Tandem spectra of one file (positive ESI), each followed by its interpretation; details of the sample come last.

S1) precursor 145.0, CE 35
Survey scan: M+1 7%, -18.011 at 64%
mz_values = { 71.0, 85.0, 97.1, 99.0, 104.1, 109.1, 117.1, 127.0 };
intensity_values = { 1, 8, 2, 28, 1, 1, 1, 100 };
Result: Tentative composition C6H9O4+. The call may need more than this one scan. It comes off at 3.7 min.

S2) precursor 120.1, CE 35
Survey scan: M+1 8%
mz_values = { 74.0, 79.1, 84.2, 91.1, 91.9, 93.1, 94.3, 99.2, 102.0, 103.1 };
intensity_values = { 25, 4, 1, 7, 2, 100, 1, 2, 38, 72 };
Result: Tentative composition C8H10N+. The call may need more than this one scan. It comes off at 3.4 min.

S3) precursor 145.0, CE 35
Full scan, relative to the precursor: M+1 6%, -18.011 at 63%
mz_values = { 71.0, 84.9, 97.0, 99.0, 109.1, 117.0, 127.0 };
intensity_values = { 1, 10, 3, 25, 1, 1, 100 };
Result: Tentative composition C6H9O4+. The call may need more than this one scan. It comes off at 3.5 min.

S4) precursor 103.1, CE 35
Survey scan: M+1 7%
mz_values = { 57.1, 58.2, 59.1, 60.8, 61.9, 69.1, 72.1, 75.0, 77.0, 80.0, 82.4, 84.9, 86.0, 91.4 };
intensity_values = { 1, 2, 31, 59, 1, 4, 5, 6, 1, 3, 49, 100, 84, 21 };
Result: Tentative composition C6H15O+. The call may need more than this one scan. It comes off at 3.5 min.

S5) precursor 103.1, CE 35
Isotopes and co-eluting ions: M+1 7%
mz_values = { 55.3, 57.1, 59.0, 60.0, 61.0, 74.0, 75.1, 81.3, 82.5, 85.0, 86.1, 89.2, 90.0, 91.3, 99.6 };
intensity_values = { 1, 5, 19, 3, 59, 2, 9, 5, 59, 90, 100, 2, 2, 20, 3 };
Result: Tentative composition C6H15O+. The call may need more than this one scan. It comes off at 3.6 min.

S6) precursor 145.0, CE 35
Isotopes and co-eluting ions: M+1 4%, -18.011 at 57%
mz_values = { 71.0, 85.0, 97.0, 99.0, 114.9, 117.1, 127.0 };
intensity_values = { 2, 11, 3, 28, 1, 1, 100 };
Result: Tentative composition C6H9O4+. The call may need more than this one scan. It comes off at 3.5 min.

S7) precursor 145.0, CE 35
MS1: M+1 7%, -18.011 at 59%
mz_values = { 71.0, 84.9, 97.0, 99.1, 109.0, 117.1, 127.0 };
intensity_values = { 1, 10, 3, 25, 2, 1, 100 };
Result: Tentative composition C6H9O4+. The call may need more than this one scan. It comes off at 3.5 min.

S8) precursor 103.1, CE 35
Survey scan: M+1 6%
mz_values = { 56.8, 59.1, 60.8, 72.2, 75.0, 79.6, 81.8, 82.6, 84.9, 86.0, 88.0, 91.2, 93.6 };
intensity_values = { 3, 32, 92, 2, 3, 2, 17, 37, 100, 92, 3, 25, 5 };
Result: Tentative composition C6H15O+. The call may need more than this one scan. It comes off at 3.5 min.

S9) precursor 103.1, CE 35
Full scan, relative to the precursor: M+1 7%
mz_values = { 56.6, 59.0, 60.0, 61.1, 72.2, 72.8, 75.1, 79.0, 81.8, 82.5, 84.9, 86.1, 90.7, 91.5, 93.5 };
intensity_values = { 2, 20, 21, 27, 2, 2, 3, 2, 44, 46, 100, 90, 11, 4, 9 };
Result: Tentative composition C6H15O+. The call may need more than this one scan. It comes off at 3.7 min.

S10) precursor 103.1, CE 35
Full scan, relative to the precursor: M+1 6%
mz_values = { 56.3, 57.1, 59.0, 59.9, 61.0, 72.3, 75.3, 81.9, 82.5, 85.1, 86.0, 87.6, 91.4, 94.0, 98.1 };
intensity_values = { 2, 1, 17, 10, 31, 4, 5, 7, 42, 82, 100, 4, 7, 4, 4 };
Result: Tentative composition C6H15O+. The call may need more than this one scan. It comes off at 3.6 min.

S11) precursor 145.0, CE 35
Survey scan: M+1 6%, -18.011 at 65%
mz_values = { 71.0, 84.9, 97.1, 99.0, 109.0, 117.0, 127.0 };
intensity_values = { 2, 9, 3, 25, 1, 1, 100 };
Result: Tentative composition C6H9O4+. The call may need more than this one scan. It comes off at 3.6 min.

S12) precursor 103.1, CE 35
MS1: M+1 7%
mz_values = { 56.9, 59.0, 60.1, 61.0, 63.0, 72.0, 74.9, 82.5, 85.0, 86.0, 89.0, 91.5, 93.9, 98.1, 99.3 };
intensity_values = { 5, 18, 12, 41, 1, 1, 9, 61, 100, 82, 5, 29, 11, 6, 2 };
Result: Tentative composition C6H15O+. The call may need more than this one scan. It comes off at 3.5 min.

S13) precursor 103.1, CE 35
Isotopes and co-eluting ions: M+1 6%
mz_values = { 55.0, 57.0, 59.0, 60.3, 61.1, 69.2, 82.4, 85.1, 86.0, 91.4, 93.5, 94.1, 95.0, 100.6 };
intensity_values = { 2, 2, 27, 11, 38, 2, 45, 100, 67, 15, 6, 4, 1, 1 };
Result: Tentative composition C6H15O+. The call may need more than this one scan. It comes off at 3.4 min.

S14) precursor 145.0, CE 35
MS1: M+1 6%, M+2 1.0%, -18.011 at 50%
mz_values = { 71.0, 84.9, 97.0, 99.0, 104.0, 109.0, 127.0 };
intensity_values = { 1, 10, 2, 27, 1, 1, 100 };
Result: Tentative composition C6H9O4+. The call may need more than this one scan. It comes off at 3.6 min.

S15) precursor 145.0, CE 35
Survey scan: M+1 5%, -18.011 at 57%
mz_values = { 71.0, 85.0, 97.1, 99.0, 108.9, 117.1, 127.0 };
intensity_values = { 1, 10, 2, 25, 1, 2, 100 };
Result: Tentative composition C6H9O4+. The call may need more than this one scan. It comes off at 3.6 min.

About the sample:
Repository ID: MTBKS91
